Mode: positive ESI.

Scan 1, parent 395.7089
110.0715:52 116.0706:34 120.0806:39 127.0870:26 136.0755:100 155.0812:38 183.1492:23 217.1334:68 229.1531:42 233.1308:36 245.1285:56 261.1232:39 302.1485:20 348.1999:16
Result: Small ions: 116.0706 C5H10NO2+. Formula: undetermined. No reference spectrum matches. RT 237 s.

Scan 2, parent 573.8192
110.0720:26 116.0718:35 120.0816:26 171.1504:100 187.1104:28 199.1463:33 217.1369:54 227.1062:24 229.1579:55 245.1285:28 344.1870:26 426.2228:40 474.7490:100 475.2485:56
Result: Small ions: 116.0718 C5H10NO2+. Formula: undetermined. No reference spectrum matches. RT 247 s.

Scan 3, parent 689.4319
110.0715:32[C5H8N3+] 183.1479:15 215.1393:12[C10H19N2O3+] 217.1331:13[C13H17N2O+] 223.1553:26 229.1539:100 230.1561:16 244.1277:24 251.1495:43 428.2116:13 439.2880:15 587.8173:16 588.3148:22[C28H42N7O7+ loss of C6H15N] 689.4313:29[precursor]
Result: Tentatively CC(C)CC(N)C(=O)NC(Cc1cnc[nH]1)C(=O)NC(CC(C)C)C(=O)N1CCCC1C(=O)NC(CC(C)C)C(=O)N1CCCC1C(=O)O or a related isomer (C34H56N8O7, [M+H]+). A better scan would help confirm this. Estimated probability 0.50. RT 238 s.

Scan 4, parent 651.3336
167.0815:9[C8H11N2O2+] 183.1491:7[C10H19N2O+] 184.1069:12 195.0762:10[C9H11N2O3+] 211.1441:6[C11H19N2O2+] 212.1026:49[C9H14N3O3+] 229.1544:100[C11H21N2O3+] 230.1561:14 309.1443:11 343.1971:5 423.2217:6 428.2138:6 440.2495:25 441.2513:7
Result: Likely formula C30H46N6O10 ([M+H]+, ion C30H47N6O10+). A better scan would help confirm this. Estimated probability 0.90. RT 239 s.

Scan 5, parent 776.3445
203.1020:54 212.1032:47[C9H14N3O3+] 217.1311:32 229.1551:62[C11H21N2O3+] 244.1274:29 245.1132:100 340.1508:44 343.1965:34 383.1907:30 411.1860:51 440.2505:57 489.2333:38 773.4217:30 774.4256:31
Result: Likely formula C35H49N7O13 ([M+H]+, ion C35H50N7O13+). Likely class: Polypeptides. A better scan would help confirm this. Estimated probability 0.86. RT 199 s.

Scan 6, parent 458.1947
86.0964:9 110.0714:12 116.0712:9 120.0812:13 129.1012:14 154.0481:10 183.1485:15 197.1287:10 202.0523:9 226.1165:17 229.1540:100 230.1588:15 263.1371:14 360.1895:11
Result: Small ions: 116.0712 C5H10NO2+, 86.0964 C5H12N+. Formula: undetermined. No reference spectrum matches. RT 235 s.

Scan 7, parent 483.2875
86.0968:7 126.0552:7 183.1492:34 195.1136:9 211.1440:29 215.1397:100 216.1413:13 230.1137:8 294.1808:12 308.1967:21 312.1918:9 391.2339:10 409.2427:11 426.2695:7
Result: Small ions: 86.0968 C5H12N+. Ranked ion formulas (unconfirmed): C25H43N2O5S+ (100% of fragment height). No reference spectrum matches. RT 211 s.

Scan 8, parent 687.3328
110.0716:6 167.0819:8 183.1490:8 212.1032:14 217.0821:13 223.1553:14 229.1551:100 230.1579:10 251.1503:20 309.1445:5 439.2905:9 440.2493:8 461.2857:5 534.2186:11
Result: Formula: undetermined. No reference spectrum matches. RT 234 s.

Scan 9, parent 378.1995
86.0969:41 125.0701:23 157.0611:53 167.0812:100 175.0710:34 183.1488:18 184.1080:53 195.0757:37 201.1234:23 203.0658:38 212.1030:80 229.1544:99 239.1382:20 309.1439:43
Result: Probably not a sample metabolite as such: magnesium adduct ion, MgC18H30N2O5+. Estimated probability 0.60. RT 199 s.

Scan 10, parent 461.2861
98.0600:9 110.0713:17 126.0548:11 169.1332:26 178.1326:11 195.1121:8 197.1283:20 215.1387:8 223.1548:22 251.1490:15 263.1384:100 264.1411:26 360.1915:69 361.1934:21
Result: Ranked ion formulas (unconfirmed): C22H41N2O8+ (94% of fragment height). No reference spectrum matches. RT 198 s.

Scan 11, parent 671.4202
120.0820:8[C8H10N+] 169.1356:9[C9H17N2O+] 197.1316:6[C15H17+] 217.1366:12 229.1579:6[C16H21O+] 245.1313:15 263.1421:34 279.1735:10 310.2160:7 342.1841:6 360.1956:12 376.2272:23 473.2812:100[C25H37N4O5+ loss of C10H18N2O2] 474.2834:32
Result: Tentatively CC(C)CC(NC(=O)C(Cc1ccccc1)NC(=O)C1CCCN1C(=O)C1CCCN1C(=O)C(NC(=O)C(N)C(C)C)C(C)C)C(=O)O or a related isomer (C35H54N6O7, [M+H]+). Likely class: Polypeptides. Estimated probability 0.56. RT 246 s.
Possible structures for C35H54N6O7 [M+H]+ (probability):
CC(C)CC(NC(=O)C(Cc1ccccc1)NC(=O)C1CCCN1C(=O)C1CCCN1C(=O)C(NC(=O)C(N)C(C)C)C(C)C)C(=O)O 0.56
CCC(C)C(NC(=O)C(Cc1ccccc1)NC(=O)C1CCCN1C(=O)C1CCCN1C(=O)C(NC(=O)C(N)C(C)C)C(C)C)C(=O)O (in silico) 0.05
something else 0.39

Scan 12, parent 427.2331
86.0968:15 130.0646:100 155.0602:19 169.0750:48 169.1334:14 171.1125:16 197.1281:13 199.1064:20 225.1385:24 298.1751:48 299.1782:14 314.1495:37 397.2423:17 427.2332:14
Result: Small ions: 86.0968 C5H12N+. Ranked ion formulas (unconfirmed): C23H31N4O4+ (91% of fragment height). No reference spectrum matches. RT 238 s.

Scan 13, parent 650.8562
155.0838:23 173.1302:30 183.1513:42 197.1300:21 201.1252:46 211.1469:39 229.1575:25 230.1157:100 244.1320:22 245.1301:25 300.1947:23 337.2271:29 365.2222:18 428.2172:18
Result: Formula: undetermined. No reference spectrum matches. RT 248 s.

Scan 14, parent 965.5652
183.1491:7[C10H19N2O+] 211.1440:10 215.1391:6[C10H19N2O3+] 308.1971:8 522.3297:5 638.3478:5 650.3863:7 651.3897:5 733.4247:6 751.4356:25 752.4376:9 852.4822:7 853.4833:5 965.5672:100[precursor]
Result: Likely formula C45H76N10O13 ([M+H]+, ion C45H77N10O13+). Likely class: Polypeptides. Estimated probability 0.85. RT 206 s.
Possible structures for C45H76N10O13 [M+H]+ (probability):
CCC(C)C(N)C(=O)N1CCCC1C(=O)N1CCCC1C(=O)NC(CC(C)C)C(=O)NC(C(=O)NC(CCC(N)=O)C(=O)NC(C(=O)N1CCCC1C(=O)NC(C(=O)O)C(C)C)C(C)O)C(C)O 0.51
something else 0.49

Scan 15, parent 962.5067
217.1359:29[C13H17N2O+] 227.1044:49 229.1574:28 245.1278:26 326.1748:65 383.2319:42 471.2286:26 548.2773:100 549.2770:30 570.2983:25 740.4067:25 792.3986:59 793.4021:28 962.5066:85[precursor]
Result: Best ion formula, uncertain: C48H68N9O12+. A better scan would help confirm this. Estimated probability 0.76. RT 249 s.
Possible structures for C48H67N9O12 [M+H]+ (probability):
CC(NC(=O)C(N)C(C)C)C(=O)N1CCCC1C(=O)NC(Cc1ccccc1)C(=O)N1CCCC1C(=O)NC(CCC(=O)O)C(=O)NC(C(=O)NC(Cc1ccccc1)C(=O)NCC(=O)O)C(C)C (in silico) 0.10
something else 0.90

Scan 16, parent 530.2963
120.0812:10[C8H10N+] 127.0868:26[C6H11N2O+] 155.0816:48[C7H11N2O2+] 156.0833:6 183.1482:10[C10H19N2O+] 186.1251:11 217.1346:5[C13H17N2O+] 229.1547:100[C11H21N2O3+] 230.1567:15 244.1290:5[C10H18N3O4+] 257.1490:9[C12H21N2O4+] 284.1283:14[C17H18NO3+] 302.1486:5 397.2103:6
Result: Tentatively CCC(C)C(NC(=O)C1CCCN1C(=O)C(Cc1ccccc1)NC(=O)C1CCCN1C(=O)CN)C(=O)O or a related isomer (C27H39N5O6, [M+H]+). Estimated probability 0.51. RT 229 s.
Possible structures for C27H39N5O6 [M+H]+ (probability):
CCC(C)C(NC(=O)C1CCCN1C(=O)C(Cc1ccccc1)NC(=O)C1CCCN1C(=O)CN)C(=O)O 0.29
CC(C)CC(NC(=O)C1CCCN1C(=O)C(Cc1ccccc1)NC(=O)C1CCCN1C(=O)CN)C(=O)O 0.17
something else 0.54

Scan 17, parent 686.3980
112.0874:3[C5H10N3+] 155.0826:4[C7H11N2O2+] 157.1080:3[C6H13N4O+] 169.1077:6[C7H13N4O+] 183.1490:3[C10H19N2O+] 197.1039:7 215.1391:3 229.1552:15[C11H21N2O3+] 413.2296:4 440.2489:3 573.3138:8 669.3707:10[C33H49N8O7+ loss of NH3] 670.3740:4 686.3985:100[precursor]
Result: Tentatively CCC(C)C(NC(=O)C1CCCN1C(=O)C(Cc1ccccc1)NC(=O)C1CCCN1C(=O)CNC(=O)C(N)CCCNC(=N)N)C(=O)O or a related isomer (C33H51N9O7, [M+H]+). Likely class: Polypeptides. Estimated probability 0.62. RT 212 s.
Possible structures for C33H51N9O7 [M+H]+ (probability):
CCC(C)C(NC(=O)C1CCCN1C(=O)C(Cc1ccccc1)NC(=O)C1CCCN1C(=O)CNC(=O)C(N)CCCNC(=N)N)C(=O)O 0.62
CC(C)CC(NC(=O)C1CCCN1C(=O)C(Cc1ccccc1)NC(=O)C1CCCN1C(=O)CNC(=O)C(N)CCCNC(=N)N)C(=O)O (in silico) 0.03
something else 0.35

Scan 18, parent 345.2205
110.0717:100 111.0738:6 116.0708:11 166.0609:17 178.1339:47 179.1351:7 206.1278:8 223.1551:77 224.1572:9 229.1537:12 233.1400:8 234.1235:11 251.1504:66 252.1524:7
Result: Probably not a sample metabolite as such: magnesium adduct ion, MgC13H34N2O5Na+. Estimated probability 0.51. RT 234 s.

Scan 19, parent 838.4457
155.0821:8[C7H11N2O2+] 183.1497:11[C10H19N2O+] 230.1144:34 245.1291:13 252.1348:12[C12H18N3O3+] 337.2245:53 338.2263:9 365.2192:66 366.2220:11 594.3265:100 595.3282:30 609.3401:27 610.3417:9 838.4489:74[precursor]
Result: Tentatively CCC(C)C(NC(=O)C1CCCN1C(=O)CNC(=O)C1CCCN1C(=O)C(Cc1ccccc1)NC(=O)C1CCCN1)C(=O)N1CCCC1C(=O)NC(CC(N)=O)C(=O)O or a related isomer (C41H59N9O10, [M+H]+). Likely class: Peptidomimetics. Estimated probability 0.52. RT 207 s.
Possible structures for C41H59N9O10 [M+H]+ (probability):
CCC(C)C(NC(=O)C1CCCN1C(=O)CNC(=O)C1CCCN1C(=O)C(Cc1ccccc1)NC(=O)C1CCCN1)C(=O)N1CCCC1C(=O)NC(CC(N)=O)C(=O)O 0.52
CC(C)CC(NC(=O)C1CCCN1C(=O)CNC(=O)C1CCCN1C(=O)C(Cc1ccccc1)NC(=O)C1CCCN1)C(=O)N1CCCC1C(=O)NC(CC(N)=O)C(=O)O (in silico) 0.05
something else 0.43

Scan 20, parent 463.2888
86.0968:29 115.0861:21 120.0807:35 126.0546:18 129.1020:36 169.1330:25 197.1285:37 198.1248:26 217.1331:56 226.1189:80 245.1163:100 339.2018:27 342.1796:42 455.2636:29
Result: Small ions: 115.0861 C5H11N2O+, 86.0968 C5H12N+. Formula: undetermined. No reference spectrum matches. RT 218 s.

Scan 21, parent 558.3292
98.0605:2 126.0552:5[C6H8NO2+] 166.0861:2 167.1178:3 171.1497:8[C9H19N2O+] 195.1130:6[C10H15N2O2+] 199.1443:5[C10H19N2O2+] 229.1549:2 263.1409:100 264.1430:18 265.1447:2 360.1938:85[C19H26N3O4+ loss of C10H18N2O2] 361.1957:29 362.1978:3
Result: Likely CC(C)C(N)C(=O)NC(C(=O)N1CCCC1C(=O)N1CCCC1C(=O)NC(Cc1ccccc1)C(=O)O)C(C)C or a close isomer (C29H43N5O6, [M+H]+). Likely class: Polypeptides. Estimated probability 0.78. RT 210 s.
Possible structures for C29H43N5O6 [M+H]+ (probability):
CC(C)C(N)C(=O)NC(C(=O)N1CCCC1C(=O)N1CCCC1C(=O)NC(Cc1ccccc1)C(=O)O)C(C)C 0.78
something else 0.22

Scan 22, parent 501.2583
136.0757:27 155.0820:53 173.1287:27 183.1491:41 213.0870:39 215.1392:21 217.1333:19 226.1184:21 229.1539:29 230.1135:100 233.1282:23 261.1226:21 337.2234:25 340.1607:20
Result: Formula: undetermined. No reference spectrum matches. RT 226 s.

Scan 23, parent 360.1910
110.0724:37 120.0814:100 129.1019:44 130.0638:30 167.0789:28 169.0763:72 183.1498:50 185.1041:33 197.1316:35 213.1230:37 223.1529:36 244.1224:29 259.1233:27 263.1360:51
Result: Small ions: 120.0814 C8H10N+. Formula: undetermined. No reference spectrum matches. RT 214 s.

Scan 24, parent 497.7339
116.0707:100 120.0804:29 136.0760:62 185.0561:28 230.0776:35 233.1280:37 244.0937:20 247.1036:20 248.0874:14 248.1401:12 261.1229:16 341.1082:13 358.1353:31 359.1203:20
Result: Small ions: 116.0707 C5H10NO2+. Formula: undetermined. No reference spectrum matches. RT 228 s.

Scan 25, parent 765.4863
147.0765:8[C5H11N2O3+] 169.1339:11[C9H17N2O+] 185.1650:7[C10H21N2O+] 211.1444:9[C11H19N2O2+] 213.1596:19 229.1547:15 244.1295:100 245.1313:16 310.2118:14 326.2429:8 423.2955:8 440.2502:26 441.2535:7 765.4863:10[precursor]
Result: Likely formula C37H64N8O9 ([M+H]+, ion C37H65N8O9+). Estimated probability 0.75. RT 221 s.

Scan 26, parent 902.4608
120.0808:7[C8H10N+] 184.1082:5[C8H14N3O2+] 212.1031:45[C9H14N3O3+] 229.1552:81[C11H21N2O3+] 230.1572:10 332.1231:6 350.1343:25 423.2226:6 435.2229:12 440.2503:100 441.2526:18 463.2178:10 674.3130:10 902.4606:27[precursor]
Result: Tentatively CCC(C)C(NC(=O)C1CCCN1C(=O)C(CC(N)=O)NC(=O)C1CCCN1C(=O)C(NC(=O)C(CC(=O)O)NC(=O)C(CO)NC(=O)C(N)Cc1ccccc1)C(C)CC)C(=O)O or a related isomer (C42H63N9O13, [M+H]+). Likely class: Peptidomimetics. Estimated probability 0.51. RT 220 s.
Possible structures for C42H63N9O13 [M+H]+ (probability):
CCC(C)C(NC(=O)C1CCCN1C(=O)C(CC(N)=O)NC(=O)C1CCCN1C(=O)C(NC(=O)C(CC(=O)O)NC(=O)C(CO)NC(=O)C(N)Cc1ccccc1)C(C)CC)C(=O)O 0.28
something else 0.72

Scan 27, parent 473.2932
86.0968:38[C5H12N+] 110.0733:32 116.0714:24[C5H10NO2+] 129.1015:44[C6H13N2O+] 136.0751:21[C8H10NO+] 183.1494:82[C10H19N2O+] 197.1283:35[C10H17N2O2+] 211.1433:41[C11H19N2O2+] 215.1391:100[C10H19N2O3+] 217.1319:20 226.1549:20[C11H20N3O2+] 229.1534:43[C11H21N2O3+] 243.1336:55[C11H19N2O4+] 263.1450:19
Result: Likely formula C22H40N4O7 ([M+H]+, ion C22H41N4O7+). A better scan would help confirm this. Estimated probability 0.87. RT 204 s.

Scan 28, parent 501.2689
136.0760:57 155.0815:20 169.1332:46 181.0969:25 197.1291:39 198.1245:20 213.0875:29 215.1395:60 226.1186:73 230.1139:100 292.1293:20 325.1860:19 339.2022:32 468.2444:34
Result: Formula: undetermined. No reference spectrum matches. RT 215 s.

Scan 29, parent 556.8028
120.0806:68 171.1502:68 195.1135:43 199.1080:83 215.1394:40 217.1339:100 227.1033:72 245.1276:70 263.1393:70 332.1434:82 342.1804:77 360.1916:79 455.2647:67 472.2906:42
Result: Formula: undetermined. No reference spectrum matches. RT 229 s.

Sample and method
Source given for the study: environmental samples
Instrument: maXis
Study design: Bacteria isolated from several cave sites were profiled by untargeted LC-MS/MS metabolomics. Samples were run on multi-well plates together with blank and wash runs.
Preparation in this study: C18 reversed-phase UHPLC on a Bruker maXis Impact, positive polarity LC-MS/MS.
Material: bacterial isolate
Setting: cave
Study: Cave Bacteria Metabolic Profiling
Keywords: Cave Bacteria
